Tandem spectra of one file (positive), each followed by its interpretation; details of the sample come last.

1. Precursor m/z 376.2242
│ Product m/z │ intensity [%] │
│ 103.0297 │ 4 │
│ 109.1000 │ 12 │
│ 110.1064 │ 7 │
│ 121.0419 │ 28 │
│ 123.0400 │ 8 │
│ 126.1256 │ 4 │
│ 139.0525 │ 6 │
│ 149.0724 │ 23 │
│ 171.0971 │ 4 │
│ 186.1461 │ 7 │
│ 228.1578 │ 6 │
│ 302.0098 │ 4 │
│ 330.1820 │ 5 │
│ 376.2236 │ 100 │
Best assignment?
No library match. No formula scored well. Neutral losses: C2H6O to 330.1820. Fragments with one fitting formula: 109.1000 C8H13+. RT = 3.9 min

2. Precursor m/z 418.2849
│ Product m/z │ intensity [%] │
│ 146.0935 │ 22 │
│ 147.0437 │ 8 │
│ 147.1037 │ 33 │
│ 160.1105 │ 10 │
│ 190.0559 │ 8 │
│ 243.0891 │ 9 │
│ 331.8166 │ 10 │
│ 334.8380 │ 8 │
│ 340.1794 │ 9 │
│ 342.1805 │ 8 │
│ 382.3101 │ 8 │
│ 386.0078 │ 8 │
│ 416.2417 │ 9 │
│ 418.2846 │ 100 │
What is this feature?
Tentative composition C27H36N3O+. RT = 4.0 min

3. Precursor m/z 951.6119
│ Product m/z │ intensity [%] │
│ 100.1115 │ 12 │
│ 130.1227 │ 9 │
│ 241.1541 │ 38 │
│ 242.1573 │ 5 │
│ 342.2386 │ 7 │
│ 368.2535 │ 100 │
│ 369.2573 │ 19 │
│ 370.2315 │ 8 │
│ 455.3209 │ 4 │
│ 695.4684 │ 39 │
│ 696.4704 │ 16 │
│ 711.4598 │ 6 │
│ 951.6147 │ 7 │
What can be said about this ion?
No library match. No formula scored well. Fragments with one fitting formula: 130.1227 C7H16NO+, 100.1115 C6H14N+. RT = 4.3 min

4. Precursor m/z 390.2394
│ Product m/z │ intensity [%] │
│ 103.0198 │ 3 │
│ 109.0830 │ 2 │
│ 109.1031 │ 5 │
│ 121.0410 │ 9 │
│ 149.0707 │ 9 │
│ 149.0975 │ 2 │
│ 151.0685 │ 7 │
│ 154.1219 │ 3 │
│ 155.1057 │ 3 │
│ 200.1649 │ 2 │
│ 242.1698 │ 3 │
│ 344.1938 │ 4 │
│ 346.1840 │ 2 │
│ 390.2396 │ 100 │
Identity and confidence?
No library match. No formula scored well. RT = 4.3 min

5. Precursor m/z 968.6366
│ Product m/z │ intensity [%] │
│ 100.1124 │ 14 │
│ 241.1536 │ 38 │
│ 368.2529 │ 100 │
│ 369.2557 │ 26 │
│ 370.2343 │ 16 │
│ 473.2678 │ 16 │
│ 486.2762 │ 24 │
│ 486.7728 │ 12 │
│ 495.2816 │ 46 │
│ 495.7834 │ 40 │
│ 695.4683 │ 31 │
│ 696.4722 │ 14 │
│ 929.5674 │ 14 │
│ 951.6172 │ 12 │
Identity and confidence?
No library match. No formula scored well. Fragments with one fitting formula: 100.1124 C6H14N+. RT = 4.3 min

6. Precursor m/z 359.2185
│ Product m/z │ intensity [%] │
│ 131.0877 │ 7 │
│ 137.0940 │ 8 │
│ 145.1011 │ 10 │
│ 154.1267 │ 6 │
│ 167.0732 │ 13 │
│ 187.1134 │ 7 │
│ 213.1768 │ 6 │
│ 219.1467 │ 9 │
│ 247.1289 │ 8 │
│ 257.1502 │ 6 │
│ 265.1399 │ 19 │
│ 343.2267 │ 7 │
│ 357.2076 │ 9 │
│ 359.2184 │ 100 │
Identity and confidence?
Likely formula C20H32O4 ([M+Na]+, ion C20H32NaO4+). RT = 4.5 min

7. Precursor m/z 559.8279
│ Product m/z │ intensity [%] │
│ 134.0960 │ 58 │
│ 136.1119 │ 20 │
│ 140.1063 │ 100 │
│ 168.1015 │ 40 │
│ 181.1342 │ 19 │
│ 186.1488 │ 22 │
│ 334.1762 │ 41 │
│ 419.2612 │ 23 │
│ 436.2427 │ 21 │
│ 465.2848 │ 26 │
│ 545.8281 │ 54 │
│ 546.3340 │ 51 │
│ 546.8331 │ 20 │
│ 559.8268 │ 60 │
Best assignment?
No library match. No formula scored well. Fragments with one fitting formula: 136.1119 C9H14N+, 134.0960 C9H12N+. RT = 4.6 min

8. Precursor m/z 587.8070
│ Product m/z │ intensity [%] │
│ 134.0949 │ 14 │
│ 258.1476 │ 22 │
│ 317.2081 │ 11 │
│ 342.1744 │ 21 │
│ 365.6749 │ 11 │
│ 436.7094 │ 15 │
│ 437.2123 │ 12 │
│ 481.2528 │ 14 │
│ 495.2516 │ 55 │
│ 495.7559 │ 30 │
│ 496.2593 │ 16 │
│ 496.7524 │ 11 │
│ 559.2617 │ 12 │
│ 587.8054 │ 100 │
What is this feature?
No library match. No formula scored well. RT = 4.6 min

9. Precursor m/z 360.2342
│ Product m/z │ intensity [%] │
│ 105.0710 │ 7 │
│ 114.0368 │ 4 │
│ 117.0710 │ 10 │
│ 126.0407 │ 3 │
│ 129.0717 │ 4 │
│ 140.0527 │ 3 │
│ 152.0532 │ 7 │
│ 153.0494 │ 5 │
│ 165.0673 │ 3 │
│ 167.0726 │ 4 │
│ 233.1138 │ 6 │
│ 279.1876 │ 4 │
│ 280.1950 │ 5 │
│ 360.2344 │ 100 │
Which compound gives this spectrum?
Tentative composition C22H34NOS+. RT = 5.1 min

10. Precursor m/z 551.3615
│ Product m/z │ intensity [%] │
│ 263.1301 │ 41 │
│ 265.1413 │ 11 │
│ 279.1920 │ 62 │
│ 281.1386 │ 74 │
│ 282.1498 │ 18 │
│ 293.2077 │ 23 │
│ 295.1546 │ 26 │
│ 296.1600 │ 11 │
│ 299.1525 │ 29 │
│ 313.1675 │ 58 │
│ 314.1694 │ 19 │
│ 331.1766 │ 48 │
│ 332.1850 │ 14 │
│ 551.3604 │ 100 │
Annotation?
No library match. No formula scored well. RT = 5.2 min

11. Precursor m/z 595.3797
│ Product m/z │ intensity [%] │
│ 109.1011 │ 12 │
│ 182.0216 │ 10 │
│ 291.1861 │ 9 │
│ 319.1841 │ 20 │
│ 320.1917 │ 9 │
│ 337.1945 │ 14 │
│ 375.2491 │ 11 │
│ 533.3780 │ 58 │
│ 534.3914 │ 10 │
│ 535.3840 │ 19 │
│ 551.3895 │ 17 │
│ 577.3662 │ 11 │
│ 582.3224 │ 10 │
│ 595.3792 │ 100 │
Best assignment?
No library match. No formula scored well. Neutral losses: H2O to 577.3662, CO2 to 551.3895. Fragments with one fitting formula: 109.1011 C8H13+. RT = 5.3 min

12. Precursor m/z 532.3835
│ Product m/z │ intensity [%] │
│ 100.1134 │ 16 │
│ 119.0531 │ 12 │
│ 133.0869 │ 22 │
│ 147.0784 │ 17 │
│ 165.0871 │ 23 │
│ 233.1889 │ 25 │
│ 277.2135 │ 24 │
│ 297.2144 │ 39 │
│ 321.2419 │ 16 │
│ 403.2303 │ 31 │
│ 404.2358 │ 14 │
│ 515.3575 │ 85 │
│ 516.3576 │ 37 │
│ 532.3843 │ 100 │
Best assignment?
Tentative composition C28H54NO8+. Another ion of the same compound would help confirm this. RT = 5.5 min

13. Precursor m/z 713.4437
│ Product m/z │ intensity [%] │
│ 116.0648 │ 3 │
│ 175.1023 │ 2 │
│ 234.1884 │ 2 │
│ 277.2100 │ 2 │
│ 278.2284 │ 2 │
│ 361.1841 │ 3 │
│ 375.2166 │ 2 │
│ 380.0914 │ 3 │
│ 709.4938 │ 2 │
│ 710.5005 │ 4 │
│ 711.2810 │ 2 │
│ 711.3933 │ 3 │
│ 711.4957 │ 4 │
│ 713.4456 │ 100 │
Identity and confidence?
Tentative composition C36H66NaO12+. Another ion of the same compound would help confirm this. RT = 5.5 min

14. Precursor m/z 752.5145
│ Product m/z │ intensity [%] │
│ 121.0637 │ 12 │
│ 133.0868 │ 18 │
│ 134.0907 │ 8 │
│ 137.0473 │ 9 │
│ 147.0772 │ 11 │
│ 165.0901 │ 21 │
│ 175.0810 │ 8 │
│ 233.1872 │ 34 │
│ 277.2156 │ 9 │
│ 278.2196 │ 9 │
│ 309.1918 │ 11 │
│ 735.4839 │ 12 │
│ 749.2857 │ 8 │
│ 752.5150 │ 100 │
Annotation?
Tentative composition C38H74NO13+. RT = 5.5 min

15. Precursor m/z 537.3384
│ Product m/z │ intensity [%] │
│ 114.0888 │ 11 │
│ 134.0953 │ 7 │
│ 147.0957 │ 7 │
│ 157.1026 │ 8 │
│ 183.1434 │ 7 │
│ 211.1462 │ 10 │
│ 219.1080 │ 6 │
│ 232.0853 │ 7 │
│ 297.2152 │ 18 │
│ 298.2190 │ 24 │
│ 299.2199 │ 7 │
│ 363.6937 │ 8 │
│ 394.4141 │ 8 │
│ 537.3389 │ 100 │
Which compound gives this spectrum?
Tentative composition C28H50NaO8+. This scan alone may not settle the call. RT = 5.5 min

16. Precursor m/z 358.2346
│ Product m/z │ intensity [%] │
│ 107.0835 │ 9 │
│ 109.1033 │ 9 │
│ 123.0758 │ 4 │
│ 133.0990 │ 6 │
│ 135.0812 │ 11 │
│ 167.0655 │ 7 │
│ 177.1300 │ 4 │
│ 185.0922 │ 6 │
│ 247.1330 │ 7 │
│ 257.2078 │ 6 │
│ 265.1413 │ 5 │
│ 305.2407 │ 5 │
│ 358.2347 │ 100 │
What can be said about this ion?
Ion formula C20H33NNaO3+; adduct and structure open. Another ion of the same compound would help confirm this. RT = 5.9 min

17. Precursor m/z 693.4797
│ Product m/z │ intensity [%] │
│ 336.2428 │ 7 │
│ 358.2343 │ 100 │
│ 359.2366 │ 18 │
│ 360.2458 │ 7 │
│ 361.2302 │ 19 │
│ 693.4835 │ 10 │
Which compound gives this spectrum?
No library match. Formula candidates: C35H70N2O9P+ 0.29. RT = 5.9 min

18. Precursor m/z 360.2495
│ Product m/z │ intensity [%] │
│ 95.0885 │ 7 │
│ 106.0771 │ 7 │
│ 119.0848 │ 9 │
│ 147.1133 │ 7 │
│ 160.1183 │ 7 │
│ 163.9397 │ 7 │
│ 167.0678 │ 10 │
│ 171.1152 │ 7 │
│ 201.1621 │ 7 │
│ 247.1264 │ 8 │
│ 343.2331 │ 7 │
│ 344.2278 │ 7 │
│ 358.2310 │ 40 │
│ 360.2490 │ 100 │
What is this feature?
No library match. No formula scored well. Fragments with one fitting formula: 119.0848 C9H11+. RT = 6.0 min

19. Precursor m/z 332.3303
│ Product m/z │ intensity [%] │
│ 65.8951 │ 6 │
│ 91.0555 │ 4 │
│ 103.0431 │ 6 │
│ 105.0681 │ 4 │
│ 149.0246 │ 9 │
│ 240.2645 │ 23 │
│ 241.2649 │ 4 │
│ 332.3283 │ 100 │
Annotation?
Tentative composition C23H42N+. RT = 6.0 min

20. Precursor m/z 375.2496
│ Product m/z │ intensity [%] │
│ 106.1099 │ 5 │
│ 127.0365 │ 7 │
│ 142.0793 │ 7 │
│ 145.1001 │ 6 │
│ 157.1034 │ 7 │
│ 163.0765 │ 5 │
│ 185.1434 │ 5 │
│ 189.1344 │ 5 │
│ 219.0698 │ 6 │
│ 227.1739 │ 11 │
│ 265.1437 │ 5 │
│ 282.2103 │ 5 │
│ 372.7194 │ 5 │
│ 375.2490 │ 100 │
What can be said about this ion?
Tentative composition C21H36NaO4+. This scan alone may not settle the call. RT = 6.2 min

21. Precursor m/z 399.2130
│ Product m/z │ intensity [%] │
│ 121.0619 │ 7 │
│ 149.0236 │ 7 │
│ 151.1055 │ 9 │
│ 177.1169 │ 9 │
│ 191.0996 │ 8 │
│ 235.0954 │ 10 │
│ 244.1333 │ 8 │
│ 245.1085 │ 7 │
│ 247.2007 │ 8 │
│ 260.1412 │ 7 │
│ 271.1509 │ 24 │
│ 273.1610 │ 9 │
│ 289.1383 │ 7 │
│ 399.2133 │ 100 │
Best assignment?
Tentative composition C22H32NaO5+. RT = 6.2 min

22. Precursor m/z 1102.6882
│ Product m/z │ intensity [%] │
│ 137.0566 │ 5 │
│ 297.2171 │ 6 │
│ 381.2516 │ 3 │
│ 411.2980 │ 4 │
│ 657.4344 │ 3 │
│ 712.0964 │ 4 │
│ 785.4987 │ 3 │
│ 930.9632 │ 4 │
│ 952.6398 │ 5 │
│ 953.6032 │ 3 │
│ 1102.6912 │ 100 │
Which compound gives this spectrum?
Tentative composition C57H93N9NaO11+. Another ion of the same compound would help confirm this. Confidence 0.83. RT = 6.2 min

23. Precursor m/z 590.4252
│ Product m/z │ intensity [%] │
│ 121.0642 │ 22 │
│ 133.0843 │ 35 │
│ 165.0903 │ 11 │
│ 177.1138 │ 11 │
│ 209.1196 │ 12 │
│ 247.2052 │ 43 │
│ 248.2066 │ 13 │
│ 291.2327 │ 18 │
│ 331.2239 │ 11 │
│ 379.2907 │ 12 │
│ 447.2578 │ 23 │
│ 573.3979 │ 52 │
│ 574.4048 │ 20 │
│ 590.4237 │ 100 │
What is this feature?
Tentative composition C31H60NO9+. Confidence 0.75. RT = 6.3 min.
Peaks: 121.0642 C8H9O+; 165.0903 C10H13O2+; 209.1196 C15H15N+•; 247.2052 C17H27O+; 447.2578 C22H39O9+; 573.3979 C31H57O9+ (NH3 lost)

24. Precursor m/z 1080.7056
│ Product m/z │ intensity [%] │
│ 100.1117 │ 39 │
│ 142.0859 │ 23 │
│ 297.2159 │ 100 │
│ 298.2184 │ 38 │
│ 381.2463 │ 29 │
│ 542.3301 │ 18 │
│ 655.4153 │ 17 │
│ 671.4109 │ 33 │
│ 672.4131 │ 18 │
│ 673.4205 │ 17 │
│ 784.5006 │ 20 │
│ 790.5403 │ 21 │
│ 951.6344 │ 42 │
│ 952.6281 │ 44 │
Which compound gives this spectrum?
Tentative composition C57H94N9O11+. Class: Carboxylic acids and derivatives. Confidence 0.83. RT = 6.3 min.
Peaks: 100.1117 C6H14N+; 142.0859 C7H12NO2+; 297.2159 C16H29N2O3+; 952.6281 C55H82N7O7+
Structure candidates for C57H93N9O11 [M+H]+, most likely first: Amantamide, CCCC(=O)NC(C(=O)N(C)C(CC(C)C)C(=O)NC(CC(C)C)C(=O)N1CCCC1C(=O)N(C)C(C(=O)NC(C(=O)NCC(=O)N(C)C(Cc1ccccc1)C(=O)N1CCCC1C(=O)OC)C(C)CC)C(C)C)C(C)C (20%); other (80%)

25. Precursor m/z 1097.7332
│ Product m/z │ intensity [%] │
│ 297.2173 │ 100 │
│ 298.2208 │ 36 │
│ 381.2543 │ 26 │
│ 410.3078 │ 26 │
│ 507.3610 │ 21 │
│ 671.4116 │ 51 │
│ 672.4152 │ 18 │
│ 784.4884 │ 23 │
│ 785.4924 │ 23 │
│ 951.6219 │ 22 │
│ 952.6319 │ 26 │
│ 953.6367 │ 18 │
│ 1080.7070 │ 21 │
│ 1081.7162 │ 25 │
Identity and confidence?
Tentative composition C57H97N10O11+. Another ion of the same compound would help confirm this. Confidence 0.83. RT = 6.3 min.
Peaks: 297.2173 C16H29N2O3+; 784.4884 C36H66N9O10+; 1080.7070 C57H94N9O11+ (NH3 lost); 1081.7162 C57H95N9O11+•

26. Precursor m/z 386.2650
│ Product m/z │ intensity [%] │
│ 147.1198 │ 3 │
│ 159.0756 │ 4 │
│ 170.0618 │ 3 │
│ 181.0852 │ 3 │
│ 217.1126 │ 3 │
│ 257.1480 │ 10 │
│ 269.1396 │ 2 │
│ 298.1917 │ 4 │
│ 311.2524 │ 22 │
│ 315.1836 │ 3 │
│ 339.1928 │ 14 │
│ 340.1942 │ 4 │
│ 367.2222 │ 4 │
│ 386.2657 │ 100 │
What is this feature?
Ion formula C22H37NNaO3+; adduct and structure open. Another ion of the same compound would help confirm this. RT = 6.9 min

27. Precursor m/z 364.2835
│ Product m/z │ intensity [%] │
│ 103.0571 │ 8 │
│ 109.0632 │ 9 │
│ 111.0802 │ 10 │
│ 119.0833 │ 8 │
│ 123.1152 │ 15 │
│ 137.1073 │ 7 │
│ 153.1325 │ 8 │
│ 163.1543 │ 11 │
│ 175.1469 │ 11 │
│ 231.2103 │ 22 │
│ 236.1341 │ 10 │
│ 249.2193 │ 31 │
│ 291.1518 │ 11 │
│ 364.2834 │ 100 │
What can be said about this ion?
Ion formula C22H38NO3+; adduct and structure open. RT = 6.9 min

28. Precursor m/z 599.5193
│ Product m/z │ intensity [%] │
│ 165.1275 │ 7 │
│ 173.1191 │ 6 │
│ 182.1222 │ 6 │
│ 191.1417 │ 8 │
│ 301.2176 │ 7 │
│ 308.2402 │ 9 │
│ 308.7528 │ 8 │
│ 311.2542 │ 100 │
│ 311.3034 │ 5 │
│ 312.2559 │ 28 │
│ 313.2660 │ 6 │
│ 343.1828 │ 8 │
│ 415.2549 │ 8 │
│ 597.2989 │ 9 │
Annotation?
Tentative composition C34H72NaO6+. Confidence 0.66. RT = 7.0 min.
Peaks: 165.1275 C11H17O+; 191.1417 C13H19O+; 311.2542 C17H36NaO3+

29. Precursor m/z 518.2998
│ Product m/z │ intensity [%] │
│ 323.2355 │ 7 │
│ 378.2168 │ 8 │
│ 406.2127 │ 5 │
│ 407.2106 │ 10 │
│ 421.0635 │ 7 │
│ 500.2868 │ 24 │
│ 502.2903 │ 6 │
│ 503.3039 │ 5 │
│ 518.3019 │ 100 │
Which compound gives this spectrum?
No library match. Formula candidates: C31H40N3O4+ 0.41. Neutral losses: H2O to 500.2868. RT = 7.1 min

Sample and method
Organism or sample type: Alcyonacea (coral)
MS platform: maXis 4G
Preparation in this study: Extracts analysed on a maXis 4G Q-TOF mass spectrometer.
Run details: method: maXis 4G, LC-MS/MS; material: coral extract
Data set: SIO coral
Repository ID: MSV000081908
